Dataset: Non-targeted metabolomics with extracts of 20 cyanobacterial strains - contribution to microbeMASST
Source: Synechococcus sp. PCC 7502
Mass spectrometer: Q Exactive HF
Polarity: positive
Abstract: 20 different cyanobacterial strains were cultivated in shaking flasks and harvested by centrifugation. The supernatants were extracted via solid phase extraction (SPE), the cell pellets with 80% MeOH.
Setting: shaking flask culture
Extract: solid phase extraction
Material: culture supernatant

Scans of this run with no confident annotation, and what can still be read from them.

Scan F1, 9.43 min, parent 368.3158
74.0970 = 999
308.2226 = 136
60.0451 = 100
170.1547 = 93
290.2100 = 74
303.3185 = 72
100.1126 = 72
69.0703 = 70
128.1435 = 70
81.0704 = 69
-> Tentative composition C22H42NO3+. Estimated probability 0.86.
Annotated peaks: 60.0451 C2H6NO+ | 69.0703 C5H9+ | 74.0970 C4H12N+ | 81.0704 C6H9+ | 100.1126 C6H14N+ | 128.1435 C8H18N+ | 170.1547 C10H20NO+

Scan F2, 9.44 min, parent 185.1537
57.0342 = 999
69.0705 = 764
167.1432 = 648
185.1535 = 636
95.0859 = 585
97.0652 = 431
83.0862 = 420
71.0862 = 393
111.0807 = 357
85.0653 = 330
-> Likely formula C11H20O2 ([M+H]+, ion C11H21O2+). Estimated probability 0.87.
Annotated peaks: 57.0342 C3H5O+ | 69.0705 C5H9+ | 71.0862 C5H11+ | 83.0862 C6H11+ | 85.0653 C5H9O+ | 95.0859 C7H11+ | 97.0652 C6H9O+ | 111.0807 C7H11O+ | 167.1432 C11H19O+ | 185.1535 C11H21O2+ (precursor)

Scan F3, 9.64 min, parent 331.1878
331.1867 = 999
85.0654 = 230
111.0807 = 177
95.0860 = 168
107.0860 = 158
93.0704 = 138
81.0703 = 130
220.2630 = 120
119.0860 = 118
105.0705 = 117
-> Low-mass fragments fit 119.0860 C9H11+, 111.0807 C7H11O+, 107.0860 C8H11+, 105.0705 C8H9+, 95.0860 C7H11+, 93.0704 C7H9+, 85.0654 C5H9O+, 81.0703 C6H9+.

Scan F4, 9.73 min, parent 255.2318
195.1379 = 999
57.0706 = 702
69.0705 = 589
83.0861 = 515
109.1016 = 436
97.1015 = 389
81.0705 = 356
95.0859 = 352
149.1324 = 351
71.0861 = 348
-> The ion is C16H31O2+. Estimated probability 1.00.
Annotated peaks: 57.0706 C4H9+ | 69.0705 C5H9+ | 71.0861 C5H11+ | 81.0705 C6H9+ | 83.0861 C6H11+ | 95.0859 C7H11+ | 97.1015 C7H13+ | 109.1016 C8H13+

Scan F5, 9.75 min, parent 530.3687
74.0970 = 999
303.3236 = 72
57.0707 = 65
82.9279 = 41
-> Tentative formulas, best first: C28H52NO8+, score 0.27. Low-mass fragments fit 74.0970 C4H12N+.

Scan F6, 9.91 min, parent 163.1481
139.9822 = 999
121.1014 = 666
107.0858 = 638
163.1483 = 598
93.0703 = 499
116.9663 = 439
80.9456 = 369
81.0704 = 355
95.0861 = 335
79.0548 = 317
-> The ion is C12H19+. Estimated probability 0.96.
Annotated peaks: 79.0548 C6H7+ | 81.0704 C6H9+ | 93.0703 C7H9+ | 95.0861 C7H11+ | 107.0858 C8H11+ | 121.1014 C9H13+ | 163.1483 C12H19+ (precursor)

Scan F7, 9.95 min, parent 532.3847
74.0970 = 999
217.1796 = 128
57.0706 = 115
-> Tentative formulas, best first: C28H54NO8+, score 0.19. Low-mass fragments fit 74.0970 C4H12N+.

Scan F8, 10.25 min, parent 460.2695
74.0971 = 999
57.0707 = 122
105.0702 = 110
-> Tentative formulas, best first: C26H38NO6+, score 0.63. If C26H38NO6+: assigned ions: 105.0702 C8H9+, 74.0971 C4H12N+, 57.0707 C4H9+.

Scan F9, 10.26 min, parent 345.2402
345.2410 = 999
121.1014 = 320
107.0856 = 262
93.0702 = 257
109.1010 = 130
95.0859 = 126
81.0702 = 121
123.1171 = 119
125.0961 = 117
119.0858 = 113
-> Tentative composition C20H34NaO3+. Estimated probability 0.72.
Annotated peaks: 81.0702 C6H9+ | 93.0702 C7H9+ | 95.0859 C7H11+ | 107.0856 C8H11+ | 109.1010 C8H13+ | 119.0858 C9H11+ | 121.1014 C9H13+ | 123.1171 C9H15+ | 125.0961 C8H13O+ | 345.2410 C20H34NaO3+ (precursor)

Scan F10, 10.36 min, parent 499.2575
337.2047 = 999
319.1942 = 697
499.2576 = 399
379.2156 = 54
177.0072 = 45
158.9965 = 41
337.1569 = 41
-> Precursor loses C6H10O5 to 337.2047, C6H12O6 to 319.1942.

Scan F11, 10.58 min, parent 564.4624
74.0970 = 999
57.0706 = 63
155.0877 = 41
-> Tentative formulas, best first: C34H62NO5+, score 0.64. Low-mass fragments fit 74.0970 C4H12N+.

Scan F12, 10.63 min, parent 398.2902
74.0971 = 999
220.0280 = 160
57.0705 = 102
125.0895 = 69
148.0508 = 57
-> Tentative composition C22H40NO5+. Estimated probability 0.89.
Annotated peaks: 57.0705 C4H9+ | 74.0971 C4H12N+
Structure candidates, most likely first: pentadecyl 3,4,5-trihydroxybenzoate, CCCCCCCCCCCCCCCOC(=O)c1cc(O)c(O)c(O)c1 as [M+NH4]+ 14% | CC(C)CC(CC=C1CC(CO)(CN(O)C(=O)C(C)(C)C)OC1=O)CC(C)C as [M+H]+ 3% | something else 83%

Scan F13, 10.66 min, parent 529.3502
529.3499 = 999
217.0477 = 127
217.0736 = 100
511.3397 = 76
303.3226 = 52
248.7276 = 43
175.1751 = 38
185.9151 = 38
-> Tentative composition C30H50NaO6+.

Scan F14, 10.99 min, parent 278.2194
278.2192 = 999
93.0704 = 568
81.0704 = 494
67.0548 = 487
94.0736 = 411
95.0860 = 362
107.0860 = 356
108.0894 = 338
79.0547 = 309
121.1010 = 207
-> The ion is C18H29O2+. The selected precursor is its M+1 isotope peak. Estimated probability 0.97.

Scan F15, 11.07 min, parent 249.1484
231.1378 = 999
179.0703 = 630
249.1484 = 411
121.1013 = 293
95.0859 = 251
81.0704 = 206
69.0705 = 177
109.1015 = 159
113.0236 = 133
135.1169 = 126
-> Likely formula C15H20O3 ([M+H]+, ion C15H21O3+). Estimated probability 0.75.
Annotated peaks: 69.0705 C5H9+ | 81.0704 C6H9+ | 95.0859 C7H11+ | 109.1015 C8H13+ | 113.0236 C5H5O3+ | 121.1013 C9H13+ | 135.1169 C10H15+ | 179.0703 C10H11O3+ | 231.1378 C15H19O2+ | 249.1484 C15H21O3+ (precursor)

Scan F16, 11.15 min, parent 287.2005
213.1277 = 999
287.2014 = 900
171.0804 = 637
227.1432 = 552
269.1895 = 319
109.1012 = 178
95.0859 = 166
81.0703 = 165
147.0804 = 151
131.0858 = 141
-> Likely formula C19H26O2 ([M+H]+, ion C19H27O2+). Estimated probability 0.81.
Annotated peaks: 81.0703 C6H9+ | 95.0859 C7H11+ | 109.1012 C8H13+ | 131.0858 C10H11+ | 147.0804 C10H11O+ | 171.0804 C12H11O+ | 213.1277 C15H17O+ | 227.1432 C16H19O+ | 287.2014 C19H27O2+ (precursor)
Structure candidates for C19H26O2 [M+H]+, most likely first: 1,12-dihydroxy-20-norabieta-5(10),8,11,13-tetraene, CC(C)c1cc2c(cc1O)C1=C(CC2)C(C)(C)CCC1O 9% | COc1cc2c(cc1C(C)C)C=C1C(C)(O)CCCC12C 4% | something else 87%

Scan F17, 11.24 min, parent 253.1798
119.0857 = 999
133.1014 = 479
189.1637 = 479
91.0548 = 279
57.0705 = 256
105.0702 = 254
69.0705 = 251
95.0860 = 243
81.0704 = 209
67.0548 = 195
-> Likely formula C15H24O3 ([M+H]+, ion C15H25O3+). Estimated probability 0.84.
Annotated peaks: 57.0705 C4H9+ | 67.0548 C5H7+ | 69.0705 C5H9+ | 81.0704 C6H9+ | 91.0548 C7H7+ | 95.0860 C7H11+ | 105.0702 C8H9+ | 119.0857 C9H11+ | 133.1014 C10H13+ | 189.1637 C14H21+

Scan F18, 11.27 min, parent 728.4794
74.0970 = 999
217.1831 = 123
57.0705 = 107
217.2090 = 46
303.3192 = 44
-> Low-mass fragments fit 74.0970 C4H12N+, 57.0705 C4H9+.

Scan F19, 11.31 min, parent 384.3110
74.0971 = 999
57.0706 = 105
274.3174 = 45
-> Tentative composition C22H42NO4+. Estimated probability 0.78.
Annotated peaks: 57.0706 C4H9+ | 74.0971 C4H12N+

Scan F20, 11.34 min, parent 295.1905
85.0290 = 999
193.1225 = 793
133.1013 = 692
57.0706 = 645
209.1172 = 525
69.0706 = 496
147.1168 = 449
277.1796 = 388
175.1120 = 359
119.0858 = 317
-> Likely formula C17H26O4 ([M+H]+, ion C17H27O4+). Estimated probability 0.80.
Annotated peaks: 57.0706 C4H9+ | 69.0706 C5H9+ | 85.0290 C4H5O2+ | 119.0858 C9H11+ | 133.1013 C10H13+ | 147.1168 C11H15+ | 175.1120 C12H15O+ | 193.1225 C12H17O2+ | 209.1172 C12H17O3+

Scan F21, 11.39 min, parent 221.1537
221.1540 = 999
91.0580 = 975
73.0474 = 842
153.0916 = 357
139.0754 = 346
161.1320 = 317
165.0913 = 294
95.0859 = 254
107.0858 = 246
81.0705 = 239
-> The ion is C14H21O2+. Estimated probability 0.99.
Annotated peaks: 81.0705 C6H9+ | 95.0859 C7H11+ | 107.0858 C8H11+ | 139.0754 C8H11O2+ | 153.0916 C9H13O2+ | 161.1320 C12H17+ | 165.0913 C10H13O2+ | 221.1540 C14H21O2+ (precursor)

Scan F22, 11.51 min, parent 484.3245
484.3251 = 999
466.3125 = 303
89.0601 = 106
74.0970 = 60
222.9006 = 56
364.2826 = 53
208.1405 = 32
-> The ion is C24H47NNaO7+. Another ion of the same compound would help confirm this.

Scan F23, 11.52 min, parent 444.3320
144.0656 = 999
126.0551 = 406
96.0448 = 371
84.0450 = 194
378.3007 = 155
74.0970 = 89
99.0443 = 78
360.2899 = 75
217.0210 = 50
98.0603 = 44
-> Likely formula C24H45NO6 ([M+H]+, ion C24H46NO6+). Estimated probability 0.75.
Annotated peaks: 74.0970 C4H12N+ | 84.0450 C4H6NO+ | 96.0448 C5H6NO+ | 98.0603 C5H8NO+ | 99.0443 C5H7O2+ | 126.0551 C6H8NO2+ | 144.0656 C6H10NO3+ | 360.2899 C23H38NO2+ | 378.3007 C23H40NO3+

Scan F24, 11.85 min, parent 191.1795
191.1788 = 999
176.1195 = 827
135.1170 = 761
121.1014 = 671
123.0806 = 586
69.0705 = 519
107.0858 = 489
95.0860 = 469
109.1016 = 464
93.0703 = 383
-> The ion is C14H23+. Estimated probability 0.99.
Annotated peaks: 69.0705 C5H9+ | 93.0703 C7H9+ | 95.0860 C7H11+ | 107.0858 C8H11+ | 109.1016 C8H13+ | 121.1014 C9H13+ | 135.1170 C10H15+ | 191.1788 C14H23+ (precursor)

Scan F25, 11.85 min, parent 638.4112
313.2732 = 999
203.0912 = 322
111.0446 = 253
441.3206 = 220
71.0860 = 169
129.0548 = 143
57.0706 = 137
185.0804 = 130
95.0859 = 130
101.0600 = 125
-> Low-mass fragments fit 129.0548 C6H9O3+, 111.0446 C6H7O2+, 101.0600 C5H9O2+, 95.0859 C7H11+, 71.0860 C5H11+.

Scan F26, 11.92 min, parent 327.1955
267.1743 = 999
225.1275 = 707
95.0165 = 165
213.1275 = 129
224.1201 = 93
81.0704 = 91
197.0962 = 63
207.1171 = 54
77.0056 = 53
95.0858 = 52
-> Likely formula C21H26O3 ([M+H]+, ion C21H27O3+). Estimated probability 0.71.
Annotated peaks: 81.0704 C6H9+ | 95.0858 C7H11+ | 197.0962 C14H13O+ | 207.1171 C16H15+ | 213.1275 C15H17O+ | 225.1275 C16H17O+ | 267.1743 C19H23O+
Structure candidates, most likely first: COC(=O)C1(C)CCCC2(C)C1=CC(=O)c1cc(C(C)C)ccc12 as [M+H]+ 44% | COC(=O)C1(C)CCCC2(C)c3ccc(C(C)C)cc3C(=O)C(O)C12 as [M+H-H2O]+ 16% | something else 40%

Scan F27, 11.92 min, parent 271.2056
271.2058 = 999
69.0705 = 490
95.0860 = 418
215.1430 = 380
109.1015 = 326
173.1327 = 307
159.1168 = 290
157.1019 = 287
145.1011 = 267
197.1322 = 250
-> Precursor loses C4H8 to 215.1430. Low-mass fragments fit 173.1327 C13H17+, 157.1019 C12H13+, 109.1015 C8H13+, 95.0860 C7H11+, 69.0705 C5H9+.

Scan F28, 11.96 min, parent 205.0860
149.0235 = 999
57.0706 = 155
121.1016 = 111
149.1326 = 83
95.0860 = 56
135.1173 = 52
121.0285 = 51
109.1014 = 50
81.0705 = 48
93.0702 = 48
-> [M+H-H2O]+ of C12H14O4; best candidate, uncertain: Monobutyl phthalate, CCCCOC(=O)c1ccccc1C(=O)O. Likely class: Benzene and substituted derivatives. Estimated probability 0.56.
Annotated peaks: 57.0706 C4H9+ | 81.0705 C6H9+ | 93.0702 C7H9+ | 121.0285 C7H5O2+ | 121.1016 C9H13+ | 149.0235 C8H5O3+
Structure candidates for C12H14O4 [M+H-H2O]+, most likely first: Monobutyl phthalate, CCCCOC(=O)c1ccccc1C(=O)O 56% | something else 44%

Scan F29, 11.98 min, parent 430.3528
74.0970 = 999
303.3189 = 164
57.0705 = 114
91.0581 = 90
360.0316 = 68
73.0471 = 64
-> Tentative composition C24H48NO5+. Estimated probability 0.56.
Annotated peaks: 57.0705 C4H9+ | 74.0970 C4H12N+

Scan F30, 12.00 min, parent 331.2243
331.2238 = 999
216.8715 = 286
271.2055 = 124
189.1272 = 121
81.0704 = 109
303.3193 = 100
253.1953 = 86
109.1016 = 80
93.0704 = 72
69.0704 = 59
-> The ion is C19H32NaO3+. Another ion of the same compound would help confirm this. Estimated probability 0.97.
Annotated peaks: 69.0704 C5H9+ | 81.0704 C6H9+ | 93.0704 C7H9+ | 109.1016 C8H13+ | 189.1272 C13H17O+ | 253.1953 C19H25+ | 271.2055 C19H27O+ | 331.2238 C19H32NaO3+ (precursor)
